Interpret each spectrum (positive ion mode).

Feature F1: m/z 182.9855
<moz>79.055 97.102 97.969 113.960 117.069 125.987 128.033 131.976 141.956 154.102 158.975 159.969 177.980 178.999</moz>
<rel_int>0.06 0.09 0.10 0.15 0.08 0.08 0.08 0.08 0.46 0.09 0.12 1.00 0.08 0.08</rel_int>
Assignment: Likely inorganic or metal-containing ion. Confidence 0.80. Observed at 2.3 min.

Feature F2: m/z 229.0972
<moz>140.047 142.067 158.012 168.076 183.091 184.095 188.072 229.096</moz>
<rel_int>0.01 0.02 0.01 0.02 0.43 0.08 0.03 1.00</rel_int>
<annotation>"" "" "" "" "C12H11N2+ loss of CH2O2" "" "" "C13H13N2O2+ (precursor)"</annotation>
Assignment: [M+H]+ of C13H12N2O2; best candidate, uncertain: CC1=NC(C(=O)O)Cc2c1[nH]c1ccccc21. A better scan would help confirm this. Confidence 0.56. Observed at 2.3 min.
Chance of each structure for C13H12N2O2 [M+H]+: CC1=NC(C(=O)O)Cc2c1[nH]c1ccccc21 0.56; not listed 0.44

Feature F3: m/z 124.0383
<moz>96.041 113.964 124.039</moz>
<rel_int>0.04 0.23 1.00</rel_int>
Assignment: Composition C6H6NO2+; not identified further. A better scan would help confirm this. Observed at 2.4 min.

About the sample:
Organism or sample type: Mus musculus
Instrument: maXis
Preparation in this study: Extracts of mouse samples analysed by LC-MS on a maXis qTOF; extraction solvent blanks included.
Genotype: wild type
Model: MUP-uPA
Study: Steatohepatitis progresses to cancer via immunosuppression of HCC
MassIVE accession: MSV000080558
